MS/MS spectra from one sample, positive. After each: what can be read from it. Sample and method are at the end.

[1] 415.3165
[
397.306	100
70.066	95 (C4H8N+)
415.320	84 (C22H43N2O5+ precursor)
397.253	69
74.061	47 (C3H8NO+)
119.085	37 (C9H11+)
118.087	35 (C5H12NO2+)
379.296	33 (C22H39N2O3+ (loss of 2 H2O))
350.269	32 (C21H36NO3+ (loss of CH7NO2))
86.061	30 (C4H8NO+)
81.070	27 (C6H9+)
105.070	26 (C8H9+)
67.055	25 (C5H7+)
58.066	25 (C3H8N+)
95.086	23 (C7H11+)
369.195	23
107.049	21 (C7H7O+)
93.070	19 (C7H9+)
]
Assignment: Best ion formula, uncertain: C22H43N2O5+. Confidence 0.59. The spectrum may be mixed. tR 382 s. CE 40.

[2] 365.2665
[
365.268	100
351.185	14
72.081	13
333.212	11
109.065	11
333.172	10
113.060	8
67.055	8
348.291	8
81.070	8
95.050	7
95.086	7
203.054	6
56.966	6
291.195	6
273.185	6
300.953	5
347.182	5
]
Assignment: Fragments with one fitting formula: 113.060 C6H9O2+, 109.065 C7H9O+, 95.086 C7H11+, 95.050 C6H7O+, 81.070 C6H9+, 72.081 C4H10N+, 67.055 C5H7+. No confident formula. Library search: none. The spectrum may be mixed. tR 382 s. CE 40.

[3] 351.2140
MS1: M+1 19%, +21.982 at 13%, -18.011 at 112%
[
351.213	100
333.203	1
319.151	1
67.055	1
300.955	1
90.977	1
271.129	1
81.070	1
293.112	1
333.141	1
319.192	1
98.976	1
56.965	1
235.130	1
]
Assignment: Best ion formula, uncertain: C18H32NaO5+. A better scan would help confirm this. tR 387 s. CE 40.

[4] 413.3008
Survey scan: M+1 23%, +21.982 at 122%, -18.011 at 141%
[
395.291	100 (C22H39N2O4+ (loss of H2O))
70.066	51 (C4H8N+)
381.260	34
377.281	28 (C22H37N2O3+ (loss of 2 H2O))
118.086	13 (C5H12NO2+)
396.292	11
348.251	11
330.244	10 (C21H32NO2+ (loss of CH9NO3))
109.065	10 (C7H9O+)
216.854	10
81.070	9 (C6H9+)
137.060	8 (C8H9O2+)
97.065	7 (C6H9O+)
93.070	7 (C7H9+)
88.076	7 (C4H10NO+)
69.071	7 (C5H9+)
194.118	6 (C11H16NO2+)
216.880	6
]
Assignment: C22H41N2O5+; most likely C22H40N2O5 as [M+H]+. No structure assigned. Confidence 0.76. tR 387 s. CE 40.

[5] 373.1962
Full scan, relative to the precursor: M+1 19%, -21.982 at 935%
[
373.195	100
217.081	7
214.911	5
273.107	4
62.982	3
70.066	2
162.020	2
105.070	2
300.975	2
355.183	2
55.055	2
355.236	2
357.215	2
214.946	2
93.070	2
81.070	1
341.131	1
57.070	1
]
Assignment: Fragments with one fitting formula: 105.070 C8H9+, 93.070 C7H9+, 81.070 C6H9+, 70.066 C4H8N+, 57.070 C4H9+, 55.055 C4H7+. Commonly read as 70.066 (proline immonium), though other structures fit. No confident formula. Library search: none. tR 383 s. CE 40.

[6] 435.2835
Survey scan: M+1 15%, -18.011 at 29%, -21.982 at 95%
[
435.283	100 (C22H40N2NaO5+ precursor)
303.193	4
323.159	3 (C14H24N2NaO5+)
367.282	2 (C20H40NaO4+ (loss of C2N2O))
215.908	2
60.081	2 (C3H10N+)
215.882	1
417.269	1
181.096	1
389.164	1
105.071	1 (C8H9+)
300.950	1
349.200	1 (C18H30NaO5+ (loss of C4H10N2))
93.071	1 (C7H9+)
]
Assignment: C22H40N2NaO5+; most likely C22H40N2O5 as [M+Na]+. No structure assigned. This ion alone may not settle the call. Confidence 0.71. tR 386 s. CE 40.

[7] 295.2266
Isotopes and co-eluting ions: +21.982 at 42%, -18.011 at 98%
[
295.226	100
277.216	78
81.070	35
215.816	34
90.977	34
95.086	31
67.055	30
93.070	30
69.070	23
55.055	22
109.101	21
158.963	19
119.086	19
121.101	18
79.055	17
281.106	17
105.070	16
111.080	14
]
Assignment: Neutral losses: H2O to 277.216. Fragments with one fitting formula: 121.101 C9H13+, 119.086 C9H11+, 111.080 C7H11O+, 109.101 C8H13+, 105.070 C8H9+, 95.086 C7H11+, 93.070 C7H9+, 81.070 C6H9+, 79.055 C6H7+, 69.070 C5H9+, 67.055 C5H7+. No confident formula. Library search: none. tR 386 s. CE 40.

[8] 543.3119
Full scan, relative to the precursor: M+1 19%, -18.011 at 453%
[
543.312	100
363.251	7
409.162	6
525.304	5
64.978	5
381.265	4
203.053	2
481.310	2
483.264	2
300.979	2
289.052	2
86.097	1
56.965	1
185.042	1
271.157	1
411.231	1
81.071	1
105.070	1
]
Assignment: Neutral losses: H2O to 525.304. Fragments with one fitting formula: 105.070 C8H9+, 86.097 C5H12N+, 81.071 C6H9+. Commonly read as 86.097 (leucine or isoleucine immonium), though other structures fit. No confident formula. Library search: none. tR 385 s. CE 40.

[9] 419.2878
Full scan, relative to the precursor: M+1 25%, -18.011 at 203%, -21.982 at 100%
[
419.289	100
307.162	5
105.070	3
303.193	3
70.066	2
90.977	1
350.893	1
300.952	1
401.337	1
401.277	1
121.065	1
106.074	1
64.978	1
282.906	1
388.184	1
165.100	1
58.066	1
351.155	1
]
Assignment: Best ion formula, uncertain: C22H40N2NaO4+. This ion alone may not settle the call. tR 387 s. CE 40.

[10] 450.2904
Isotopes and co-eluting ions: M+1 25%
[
450.290	100 (C31H36N3+ precursor)
406.228	27 (C28H28N3+ (loss of C3H8))
301.170	6 (C21H21N2+)
257.107	5 (C18H13N2+)
407.231	3
420.242	3
50.030	2
50.033	2
214.884	2
392.224	2
230.096	1
]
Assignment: Best ion formula, uncertain: C31H36N3+. Confidence 0.85. tR 388 s. CE 40.

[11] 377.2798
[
359.269	100 (C22H35N2O2+ (loss of H2O))
57.071	86 (C4H9+)
303.190	51
72.081	26 (C4H10N+)
342.242	25
58.074	22
294.189	22
293.209	20
209.130	19
276.179	17
210.132	17
271.169	17
70.066	17 (C4H8N+)
201.091	15 (C13H13O2+)
67.055	14 (C5H7+)
93.070	14 (C7H9+)
147.080	14 (C10H11O+)
79.055	13 (C6H7+)
]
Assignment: Best ion formula, uncertain: C22H37N2O3+. Confidence 0.50. The spectrum may be mixed. tR 388 s. CE 40.

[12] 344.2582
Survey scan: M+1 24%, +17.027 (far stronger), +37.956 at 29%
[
344.258	100 (C22H34NO2+ precursor)
67.055	6 (C5H7+)
164.070	6 (C9H10NO2+)
81.070	6 (C6H9+)
55.055	5 (C4H7+)
245.190	4 (C17H25O+ (loss of C5H9NO))
147.080	4 (C10H11O+)
218.118	4 (C13H16NO2+)
178.087	4 (C10H12NO2+)
302.211	3 (C19H28NO2+ (loss of C3H6))
69.071	3 (C5H9+)
95.086	3 (C7H11+)
215.939	3
176.071	3 (C10H10NO2+)
204.103	3 (C12H14NO2+)
206.117	3 (C12H16NO2+)
72.082	3 (C4H10N+)
105.070	3 (C8H9+)
]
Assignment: Best ion formula, uncertain: C22H34NO2+. Confidence 0.81. tR 383 s. CE 40.

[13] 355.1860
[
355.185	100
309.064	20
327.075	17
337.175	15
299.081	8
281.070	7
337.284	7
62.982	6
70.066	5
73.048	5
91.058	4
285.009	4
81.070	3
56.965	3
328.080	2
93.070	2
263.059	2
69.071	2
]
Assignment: Fragments with one fitting formula: 93.070 C7H9+, 81.070 C6H9+, 70.066 C4H8N+, 69.071 C5H9+. Commonly read as 70.066 (proline immonium), though other structures fit. No confident formula. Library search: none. The spectrum may be mixed. tR 387 s. CE 40.

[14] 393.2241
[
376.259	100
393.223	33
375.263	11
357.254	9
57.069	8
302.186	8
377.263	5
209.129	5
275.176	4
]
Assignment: Best ion formula, uncertain: C20H34NaO6+. A better scan would help confirm this. Much of the strong signal is not assigned to this ion. The spectrum may be mixed. tR 385 s. CE 40.

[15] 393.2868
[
376.259	100 (C21H34N3O3+ (loss of NH3))
375.264	21
357.253	19
57.071	12 (C4H9+)
70.066	11 (C4H8N+)
377.263	11
302.186	7
209.128	6 (C11H17N2O2+)
375.212	6
201.091	5 (C13H13O2+)
271.168	5
147.080	5 (C10H11O+)
275.173	4
]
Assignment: Tentatively CC(C)(C)C(=O)Nc1cc(NC(=O)C(C)(C)C)cc(NC(=O)C(C)(C)C)c1 (C21H33N3O3, [M+NH4]+). A better scan would help confirm this. Confidence 0.61. The spectrum may be mixed. tR 388 s. CE 40.
Possible structures for C21H33N3O3 [M+NH4]+ (probability): CC(C)(C)C(=O)Nc1cc(NC(=O)C(C)(C)C)cc(NC(=O)C(C)(C)C)c1 (61%) | N-[3,5-bis(2-methylbutanoylamino)phenyl]-2-methylbutanamide, CCC(C)C(=O)Nc1cc(NC(=O)C(C)CC)cc(NC(=O)C(C)CC)c1 (4%) | none of these (35%)

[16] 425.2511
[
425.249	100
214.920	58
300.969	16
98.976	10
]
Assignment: Best ion formula, uncertain: C21H38NaO7+. A better scan would help confirm this. The spectrum may be mixed. tR 382 s. CE 40.

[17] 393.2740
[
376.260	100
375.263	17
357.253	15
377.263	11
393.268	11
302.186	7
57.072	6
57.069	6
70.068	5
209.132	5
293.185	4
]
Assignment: Best ion formula, uncertain: C22H37N2O4+. A better scan would help confirm this. The spectrum may be mixed. tR 387 s. CE 40.

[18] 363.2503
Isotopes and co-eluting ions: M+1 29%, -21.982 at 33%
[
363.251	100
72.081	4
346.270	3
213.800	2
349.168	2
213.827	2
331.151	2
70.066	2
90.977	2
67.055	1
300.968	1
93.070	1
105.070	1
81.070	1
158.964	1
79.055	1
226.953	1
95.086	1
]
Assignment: Fragments with one fitting formula: 105.070 C8H9+, 95.086 C7H11+, 93.070 C7H9+, 81.070 C6H9+, 79.055 C6H7+, 72.081 C4H10N+, 70.066 C4H8N+, 67.055 C5H7+. Commonly read as 70.066 (proline immonium), though other structures fit. No confident formula. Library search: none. tR 384 s. CE 40.

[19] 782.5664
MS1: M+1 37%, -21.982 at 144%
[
146.981	100 (C2H5NaO4P+)
86.097	59 (C5H12N+)
782.578	57 (C42H82NNaO8P+ precursor)
723.491	51
599.499	44
184.074	34
300.964	30
57.071	16 (C4H9+)
81.070	16 (C6H9+)
124.937	16
95.086	13 (C7H11+)
69.071	12 (C5H9+)
71.073	11
67.055	11 (C5H7+)
55.055	9 (C4H7+)
109.101	8 (C8H13+)
279.757	7
79.095	6
]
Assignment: Best ion formula, uncertain: C42H82NNaO8P+. Confidence 0.64. tR 387 s. CE 40.

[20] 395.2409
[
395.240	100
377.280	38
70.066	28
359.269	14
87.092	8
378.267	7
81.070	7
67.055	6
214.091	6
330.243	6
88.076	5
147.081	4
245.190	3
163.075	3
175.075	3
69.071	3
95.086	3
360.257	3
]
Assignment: Fragments with one fitting formula: 95.086 C7H11+, 88.076 C4H10NO+, 87.092 C4H11N2+, 81.070 C6H9+, 70.066 C4H8N+, 69.071 C5H9+, 67.055 C5H7+. Commonly read as 70.066 (proline immonium), though other structures fit. No confident formula. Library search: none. The spectrum may be mixed. tR 384 s. CE 40.

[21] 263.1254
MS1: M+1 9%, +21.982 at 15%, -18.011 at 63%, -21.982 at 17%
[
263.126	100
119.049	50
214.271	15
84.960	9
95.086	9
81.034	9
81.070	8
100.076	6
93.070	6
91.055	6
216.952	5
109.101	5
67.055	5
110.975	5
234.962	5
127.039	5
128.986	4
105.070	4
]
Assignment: Fragments with one fitting formula: 127.039 C6H7O3+, 109.101 C8H13+, 105.070 C8H9+, 100.076 C5H10NO+, 95.086 C7H11+, 93.070 C7H9+, 91.055 C7H7+, 81.070 C6H9+, 81.034 C5H5O+, 67.055 C5H7+. No confident formula. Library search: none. tR 386 s. CE 40.

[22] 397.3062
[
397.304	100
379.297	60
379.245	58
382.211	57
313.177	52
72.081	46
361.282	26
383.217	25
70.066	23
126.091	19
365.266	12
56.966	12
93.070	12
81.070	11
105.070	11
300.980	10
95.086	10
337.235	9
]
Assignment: Best ion formula, uncertain: C22H41N2O4+. This ion alone may not settle the call. The spectrum may be mixed. tR 387 s. CE 40.

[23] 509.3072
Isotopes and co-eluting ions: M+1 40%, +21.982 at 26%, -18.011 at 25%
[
509.310	100 (C26H46NaO8+ precursor)
347.256	27 (C20H36NaO3+)
185.042	12 (C6H10NaO5+)
300.966	4
64.978	2
491.295	2
373.198	2
69.071	2 (C5H9+)
105.070	2 (C8H9+)
81.070	1 (C6H9+)
389.029	1
55.055	1 (C4H7+)
]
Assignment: C26H46NaO8+; most likely C26H46O8 as [M+Na]+. No structure assigned. A better scan would help confirm this. Confidence 0.91. tR 385 s. CE 40.

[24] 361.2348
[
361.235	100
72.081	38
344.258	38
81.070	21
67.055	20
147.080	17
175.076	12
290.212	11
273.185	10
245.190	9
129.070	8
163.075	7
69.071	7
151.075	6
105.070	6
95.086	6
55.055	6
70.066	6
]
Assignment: Fragments with one fitting formula: 129.070 C10H9+, 105.070 C8H9+, 95.086 C7H11+, 81.070 C6H9+, 72.081 C4H10N+, 70.066 C4H8N+, 69.071 C5H9+, 67.055 C5H7+. Commonly read as 70.066 (proline immonium), though other structures fit. No confident formula. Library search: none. The spectrum may be mixed. tR 386 s. CE 40.

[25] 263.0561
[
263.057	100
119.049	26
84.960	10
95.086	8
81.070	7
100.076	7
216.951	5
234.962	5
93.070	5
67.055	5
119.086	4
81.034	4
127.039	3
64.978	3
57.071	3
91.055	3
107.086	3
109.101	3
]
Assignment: Fragments with one fitting formula: 127.039 C6H7O3+, 119.086 C9H11+, 100.076 C5H10NO+, 93.070 C7H9+, 91.055 C7H7+, 81.034 C5H5O+, 67.055 C5H7+, 57.071 C4H9+. No confident formula. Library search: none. The spectrum may be mixed. tR 387 s. CE 40.

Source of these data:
Organism or sample type: Triticum aestivum
Acquired on: Thermo Q Exactive HF-X Orbitrap
This injection: extract: 80% methanol; material: grain; method: positive polarity, C18; strain: Zhoumai 22; chromatography: Reversed phase; Thermo Hypersil GOLD C18 (100 x 2.1mm, 1.9um); sample source: wheat grains
Title: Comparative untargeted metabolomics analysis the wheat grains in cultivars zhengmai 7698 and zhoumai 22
